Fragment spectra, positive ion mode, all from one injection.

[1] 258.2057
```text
70.0676/0.03
79.0570/0.03
81.0710/0.05
95.0877/0.05
105.0701/0.02
121.1016/0.03
198.9288/0.03
216.9391/0.02
222.1839/0.28
223.1886/0.04
234.9502/0.05
240.1953/1.00 = C14H26NO2+ loss of H2O
241.1986/0.09
258.2053/0.32 = precursor
```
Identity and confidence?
C14H28NO3+; most likely C14H27NO3 as [M+H]+. No structure assigned. A better scan would help confirm this. Estimated probability 0.90. RT 3.5 min.

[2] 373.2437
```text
83.0620/0.16
84.0455/0.25
86.0977/1.00
120.0815/0.19
129.0662/0.25 = C5H9N2O2+
132.1020/0.32 = C6H14NO2+
136.0764/0.13 = C8H10NO+
141.0667/0.12 = C6H9N2O2+
143.1179/0.11 = C7H15N2O+
152.1089/0.15
169.1337/0.17 = C9H17N2O+
196.1435/0.84 = C10H18N3O+
197.1279/0.97 = C10H17N2O2+
214.1543/0.40 = C10H20N3O2+
224.1382/0.10
242.1496/0.42 = C11H20N3O3+
243.1327/0.16
355.2349/0.11 = C17H31N4O4+ loss of H2O
```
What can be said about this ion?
The ion is C17H33N4O5+. Estimated probability 1.00. RT 3.6 min.

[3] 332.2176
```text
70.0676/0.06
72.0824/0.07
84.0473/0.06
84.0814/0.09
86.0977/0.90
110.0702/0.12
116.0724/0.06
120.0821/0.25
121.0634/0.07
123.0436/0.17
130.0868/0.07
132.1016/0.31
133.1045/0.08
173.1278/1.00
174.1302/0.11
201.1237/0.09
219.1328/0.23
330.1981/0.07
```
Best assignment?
The ion is C15H30N3O5+. A better scan would help confirm this. RT 3.6 min.

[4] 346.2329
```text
74.0616/0.12
84.0832/0.04
86.0974/0.68 = C5H12N+
101.0709/0.09 = C4H9N2O+
110.0703/0.05 = C5H8N3+
120.0802/0.08
121.0633/0.04
130.0874/0.07
132.1013/0.18 = C6H14NO2+
142.1231/0.27 = C8H16NO+
143.1187/0.12 = C7H15N2O+
169.1338/0.05 = C9H17N2O+
187.1434/1.00 = C9H19N2O2+
188.1455/0.11
199.1812/0.07 = C11H23N2O+
215.1404/0.12
231.1642/0.04
233.1490/0.28 = C10H21N2O4+
```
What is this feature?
[M+H]+ of C16H31N3O5; a weak lead is Thr-Leu-Ile, CCC(C)C(NC(=O)C(CC(C)C)NC(=O)C(N)C(C)O)C(=O)O or something close to it. Estimated probability 0.52. RT 3.6 min.

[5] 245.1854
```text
72.0830/0.28
79.0575/0.07
86.0974/0.35
91.0549/0.24 = C7H7+
105.0698/0.10 = C8H9+
117.0696/0.11 = C9H9+
119.0856/1.00 = C9H11+
120.0877/0.08
125.0592/0.11 = C7H9O2+
133.1006/0.26 = C10H13+
135.0792/0.06
137.0957/0.60 = C9H13O+
146.1165/0.15 = C7H16NO2+ loss of C5H9NO
151.1111/0.06 = C10H15O+ loss of C2H10N2O2
152.0701/0.19
161.0961/0.18
165.0903/0.13
179.1057/0.16
```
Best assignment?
Tentative composition C12H25N2O3+. A better scan would help confirm this. Estimated probability 0.69. RT 3.6 min.
Structure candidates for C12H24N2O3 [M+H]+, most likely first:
  0.09 H-Leu-Ile-OH, CCC(C)C(NC(=O)C(N)CC(C)C)C(=O)O
  0.03 Leucylleucine, CC(C)CC(N)C(=O)NC(CC(C)C)C(=O)O
  0.88 none of these

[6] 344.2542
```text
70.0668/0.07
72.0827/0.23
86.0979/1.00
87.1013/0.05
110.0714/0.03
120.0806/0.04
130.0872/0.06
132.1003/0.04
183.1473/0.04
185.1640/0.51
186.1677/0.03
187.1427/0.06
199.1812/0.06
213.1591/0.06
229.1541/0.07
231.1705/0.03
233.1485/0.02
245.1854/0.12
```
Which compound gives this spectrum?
The ion is C17H34N3O4+. A better scan would help confirm this. RT 3.7 min.

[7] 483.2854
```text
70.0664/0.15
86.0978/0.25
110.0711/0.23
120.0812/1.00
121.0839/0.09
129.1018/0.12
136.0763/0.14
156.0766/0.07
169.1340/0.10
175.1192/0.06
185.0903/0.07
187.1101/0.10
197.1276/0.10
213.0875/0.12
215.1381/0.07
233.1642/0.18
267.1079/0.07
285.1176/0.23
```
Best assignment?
Low-mass fragments fit 169.1340 C9H17N2O+, 156.0766 C6H10N3O2+, 136.0763 C8H10NO+, 110.0711 C5H8N3+. Commonly read as 110.0711 (histidine immonium), though other structures fit. RT 3.8 min.

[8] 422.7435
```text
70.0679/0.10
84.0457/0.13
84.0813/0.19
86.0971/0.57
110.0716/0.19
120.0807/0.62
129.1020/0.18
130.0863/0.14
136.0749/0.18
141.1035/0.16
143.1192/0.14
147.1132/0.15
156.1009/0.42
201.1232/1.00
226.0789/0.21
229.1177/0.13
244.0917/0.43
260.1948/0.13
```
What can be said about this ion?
Low-mass fragments fit 147.1132 C6H15N2O2+, 130.0863 C6H12NO2+, 129.1020 C6H13N2O+, 86.0971 C5H12N+, 84.0813 C5H10N+. Commonly read as 86.0971 (leucine or isoleucine immonium), 84.0813 (lysine or pipecolate immonium), though other structures fit. RT 3.8 min.

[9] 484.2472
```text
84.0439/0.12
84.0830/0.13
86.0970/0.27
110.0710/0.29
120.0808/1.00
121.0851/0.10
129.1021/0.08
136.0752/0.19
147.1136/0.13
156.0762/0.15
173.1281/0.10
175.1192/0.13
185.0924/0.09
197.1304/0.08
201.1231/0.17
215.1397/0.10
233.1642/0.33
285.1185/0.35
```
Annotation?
Low-mass fragments fit 156.0762 C6H10N3O2+, 129.1021 C6H13N2O+, 110.0710 C5H8N3+, 86.0970 C5H12N+, 84.0439 C4H6NO+. Commonly read as 110.0710 (histidine immonium), 86.0970 (leucine or isoleucine immonium), though other structures fit. RT 3.8 min.

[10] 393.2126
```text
86.0972/0.40 = C5H12N+
110.0734/0.14
120.0810/1.00
121.0850/0.11
130.0900/0.10
136.0759/0.11 = C8H10NO+
141.1025/0.33 = C7H13N2O+
155.1174/0.32 = C8H15N2O+
156.0780/0.14
166.0596/0.11
166.0873/0.30
183.1116/0.32
200.1391/0.47 = C9H18N3O2+
201.1252/0.26 = C12H15N3+•
204.0647/0.11 = C11H10NO3+
209.1021/0.18
228.1357/0.10
322.1901/0.11
```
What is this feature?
[M+H]+ of C19H28N4O5; a weak lead is Leu-Asn-Phe, CC(C)CC(N)C(=O)NC(CC(N)=O)C(=O)NC(Cc1ccccc1)C(=O)O or something close to it. Estimated probability 0.52. RT 3.8 min.

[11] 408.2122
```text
84.0464/0.07
84.0820/0.05
86.0977/0.38
110.0703/0.05 = C5H8N3+
120.0807/0.48
129.1017/0.06 = C6H13N2O+
130.0864/0.06 = C6H12NO2+
136.0759/1.00 = C8H10NO+
137.0779/0.08
147.1146/0.05
164.1110/0.06
166.0865/0.10 = C9H12NO2+
170.1161/0.04
187.1435/0.07 = C9H19N2O2+
197.1289/0.06 = C10H17N2O2+
215.1388/0.17 = C10H19N2O3+
230.1380/0.04 = C11H20NO4+
249.1599/0.17 = C14H21N2O2+
```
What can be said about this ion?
C20H30N3O6+; most likely C20H29N3O6 as [M+H]+. No structure assigned. Estimated probability 0.93. RT 3.8 min.
Structure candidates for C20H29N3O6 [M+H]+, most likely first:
  0.15 Glu-Ile-Phe, CCC(C)C(NC(=O)C(N)CCC(=O)O)C(=O)NC(Cc1ccccc1)C(=O)O
  0.12 Glu-Leu-Phe, CC(C)CC(NC(=O)C(N)CCC(=O)O)C(=O)NC(Cc1ccccc1)C(=O)O
  0.73 none of these

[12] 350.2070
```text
86.0971/0.60 = C5H12N+
93.0705/0.03
103.0537/0.10 = C8H7+
107.0494/0.04
120.0804/1.00
121.0838/0.05
129.1015/0.04
130.0648/0.10 = C9H8N+
132.0821/0.03
144.0802/0.05 = C10H10N+
157.1337/0.68 = C8H17N2O+
159.0933/0.04
166.0851/0.20
175.0830/0.03
185.1280/0.03
188.0702/0.21 = C11H10NO2+
191.1188/0.08 = C11H15N2O+
279.1689/0.05
```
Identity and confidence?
[M+H]+ of C18H27N3O4; a weak lead is Ala-Leu-Phe, CC(C)CC(NC(=O)C(C)N)C(=O)NC(Cc1ccccc1)C(=O)O or something close to it. Estimated probability 0.53. RT 3.8 min.
Structure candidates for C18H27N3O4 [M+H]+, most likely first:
  0.40 Ala-Leu-Phe, CC(C)CC(NC(=O)C(C)N)C(=O)NC(Cc1ccccc1)C(=O)O
  0.04 Ala-Ile-Phe, CCC(C)C(NC(=O)C(C)N)C(=O)NC(Cc1ccccc1)C(=O)O
  0.03 Ala-Phe-Leu, CC(C)CC(NC(=O)C(Cc1ccccc1)NC(=O)C(C)N)C(=O)O
  0.53 none of these

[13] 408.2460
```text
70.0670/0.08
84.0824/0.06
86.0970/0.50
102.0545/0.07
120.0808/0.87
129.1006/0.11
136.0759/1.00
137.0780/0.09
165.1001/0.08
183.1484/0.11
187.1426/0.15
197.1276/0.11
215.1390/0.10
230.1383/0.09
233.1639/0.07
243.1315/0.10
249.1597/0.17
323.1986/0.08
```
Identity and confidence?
Low-mass fragments fit 136.0759 C8H10NO+, 102.0545 C4H8NO2+, 86.0970 C5H12N+. Commonly read as 136.0759 (tyrosine immonium), 86.0970 (leucine or isoleucine immonium), though other structures fit. RT 3.8 min.

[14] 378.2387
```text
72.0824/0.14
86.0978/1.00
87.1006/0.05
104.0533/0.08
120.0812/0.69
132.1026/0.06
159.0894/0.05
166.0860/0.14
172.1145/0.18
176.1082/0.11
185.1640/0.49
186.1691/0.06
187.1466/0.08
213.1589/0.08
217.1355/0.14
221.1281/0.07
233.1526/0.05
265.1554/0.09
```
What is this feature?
The ion is C20H32N3O4+. RT 3.9 min.

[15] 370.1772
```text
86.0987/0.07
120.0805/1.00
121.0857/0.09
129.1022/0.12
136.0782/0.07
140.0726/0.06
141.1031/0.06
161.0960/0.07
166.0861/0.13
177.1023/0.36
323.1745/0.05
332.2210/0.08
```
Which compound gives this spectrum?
Low-mass fragments fit 129.1022 C6H13N2O+. Tentative formulas, best first: C20H24N3O4+ (score 0.12, explains 71%). RT 3.9 min.

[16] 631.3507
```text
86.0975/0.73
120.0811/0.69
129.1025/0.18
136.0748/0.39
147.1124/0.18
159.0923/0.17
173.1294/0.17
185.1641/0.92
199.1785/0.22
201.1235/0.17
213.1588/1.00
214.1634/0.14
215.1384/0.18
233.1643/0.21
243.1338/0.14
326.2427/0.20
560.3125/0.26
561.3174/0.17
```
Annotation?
Low-mass fragments fit 159.0923 C10H11N2+, 147.1124 C6H15N2O2+, 129.1025 C6H13N2O+. Commonly read as 159.0923 (tryptophan immonium), though other structures fit. RT 4.0 min.

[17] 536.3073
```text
86.0974/0.18
110.0726/0.09
120.0807/0.28
129.1022/0.10 = C6H13N2O+
136.0744/0.17 = C6H8N4+•
156.0761/0.06 = C6H10N3O2+
157.0971/0.15 = C7H13N2O2+
166.0870/0.14 = C9H12NO2+
169.1322/0.07
187.1173/0.08
187.1435/1.00 = C9H19N2O2+
188.1470/0.10
201.1237/0.07 = C9H17N2O3+
215.1382/0.46 = C10H19N2O3+
223.1072/0.23 = C11H15N2O3+
249.1583/0.05
322.1756/0.10 = C16H24N3O4+
534.2906/0.06
```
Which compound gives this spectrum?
Tentative composition C26H42N5O7+. Estimated probability 0.78. RT 4.0 min.

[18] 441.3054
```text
70.0679/0.08
86.0974/0.52
120.0805/0.43
129.1050/0.08
130.0660/0.12 = C9H8N+
136.0762/1.00 = C8H10NO+
137.0801/0.09
166.0866/0.13 = C9H12NO2+
171.1491/0.16 = C9H19N2O+
183.1492/0.10 = C10H19N2O+
185.1644/0.50 = C10H21N2O+
188.0721/0.11
197.1285/0.10 = C10H17N2O2+
213.1592/0.32 = C11H21N2O2+
229.1530/0.12
231.1688/0.14
249.1592/0.16 = C14H21N2O2+
439.1925/0.08
```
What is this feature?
Tentative composition C22H41N4O5+. Estimated probability 0.58. RT 4.0 min.

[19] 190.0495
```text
116.0500/0.45 = C8H6N+ loss of C2H2O3
117.0530/0.05
144.0441/1.00 = C9H6NO+ loss of CH2O2
145.0477/0.07
162.0552/0.52 = C9H8NO2+ loss of CO
```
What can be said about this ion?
[M+H]+ of C10H7NO3, probably Kynurenic acid, O=C(O)c1cc(=O)c2ccccc2[nH]1. Class: Quinolines and derivatives. Estimated probability 0.89. RT 4.0 min.
Structure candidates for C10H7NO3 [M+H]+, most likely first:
  0.89 Kynurenic acid, O=C(O)c1cc(=O)c2ccccc2[nH]1
  0.11 none of these

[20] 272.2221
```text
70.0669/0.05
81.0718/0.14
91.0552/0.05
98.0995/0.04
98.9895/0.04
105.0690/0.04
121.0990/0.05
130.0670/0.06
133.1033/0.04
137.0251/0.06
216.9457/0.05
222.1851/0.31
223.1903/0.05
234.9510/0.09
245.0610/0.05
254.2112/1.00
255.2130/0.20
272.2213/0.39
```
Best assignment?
Mass differences fit H2O to 254.2112. Tentative formulas, best first: C15H30NO3+ (score 0.63, explains 27%). If right, neutral C15H29NO3, [M+H]+. Under C15H30NO3+: assigned ions: 254.2112 C15H28NO2+, 222.1851 C14H24NO+, 105.0690 C8H9+. RT 4.0 min.

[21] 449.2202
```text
86.0972/0.44 = C5H12N+
120.0819/0.35
130.0654/0.30 = C9H8N+
132.0806/0.22 = C9H10N+
141.1020/0.17 = C7H13N2O+
143.1154/0.12
144.0802/0.12 = C10H10N+
145.0793/0.12 = C6H13N2S+
159.0913/1.00 = C10H11N2+
160.0960/0.17
170.0606/0.51 = C11H8NO+
173.1289/0.14 = C8H17N2O2+
187.0865/0.34 = C11H11N2O+
200.1413/0.26
227.1539/0.23 = C15H19N2+
255.1480/0.31
272.1763/0.77 = C16H22N3O+
273.1773/0.12
```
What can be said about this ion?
[M+H]+ of C22H32N4O4S; a weak lead is CCC(C)C(NC(=O)C(N)Cc1c[nH]c2ccccc12)C(=O)NC(CCSC)C(=O)O or something close to it. Estimated probability 0.52. RT 4.1 min.
Structure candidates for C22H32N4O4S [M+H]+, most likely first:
  0.15 CSCCC(NC(=O)C(CC(C)C)NC(=O)C(N)Cc1c[nH]c2ccccc12)C(=O)O
  0.14 CCC(C)C(NC(=O)C(N)Cc1c[nH]c2ccccc12)C(=O)NC(CCSC)C(=O)O
  0.71 none of these

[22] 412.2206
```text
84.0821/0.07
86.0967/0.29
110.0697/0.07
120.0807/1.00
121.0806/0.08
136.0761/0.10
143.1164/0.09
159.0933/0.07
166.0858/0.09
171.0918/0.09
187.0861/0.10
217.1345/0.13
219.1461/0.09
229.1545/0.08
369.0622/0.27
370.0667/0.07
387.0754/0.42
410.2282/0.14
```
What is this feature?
Low-mass fragments fit 171.0918 C11H11N2+, 136.0761 C8H10NO+, 86.0967 C5H12N+. Commonly read as 86.0967 (leucine or isoleucine immonium), though other structures fit. RT 4.1 min.

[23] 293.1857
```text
86.0974/0.14
93.0706/0.07 = C7H9+
103.0540/0.13 = C8H7+
107.0484/0.04
120.0808/1.00
121.0838/0.09
136.0827/0.04
146.1166/0.08 = C7H16NO2+
180.0989/0.06
207.0782/0.04
221.0950/0.09
225.0902/0.09
249.0889/0.14
253.0876/0.05
267.1018/0.24
268.1037/0.04
277.0891/0.06
```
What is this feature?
Tentative composition C16H25N2O3+. This spectrum alone may not be enough to confirm it. Estimated probability 0.73. RT 4.1 min.

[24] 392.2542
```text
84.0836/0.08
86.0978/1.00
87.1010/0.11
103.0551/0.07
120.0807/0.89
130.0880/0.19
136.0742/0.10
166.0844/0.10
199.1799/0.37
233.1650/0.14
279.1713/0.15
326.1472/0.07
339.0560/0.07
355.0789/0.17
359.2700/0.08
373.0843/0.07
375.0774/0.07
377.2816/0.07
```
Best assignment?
Tentative composition C21H34N3O4+. A better scan would help confirm this. RT 4.1 min.

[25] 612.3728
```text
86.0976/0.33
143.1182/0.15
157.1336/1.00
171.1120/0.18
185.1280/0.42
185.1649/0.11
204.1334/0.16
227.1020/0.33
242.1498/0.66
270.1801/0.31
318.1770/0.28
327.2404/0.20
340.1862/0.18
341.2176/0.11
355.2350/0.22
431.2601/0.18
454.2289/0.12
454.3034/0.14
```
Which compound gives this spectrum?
Low-mass fragments fit 157.1336 C8H17N2O+, 143.1182 C7H15N2O+. RT 4.2 min.

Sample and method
Source: Mus musculus
Mass spectrometer: maXis
Preparation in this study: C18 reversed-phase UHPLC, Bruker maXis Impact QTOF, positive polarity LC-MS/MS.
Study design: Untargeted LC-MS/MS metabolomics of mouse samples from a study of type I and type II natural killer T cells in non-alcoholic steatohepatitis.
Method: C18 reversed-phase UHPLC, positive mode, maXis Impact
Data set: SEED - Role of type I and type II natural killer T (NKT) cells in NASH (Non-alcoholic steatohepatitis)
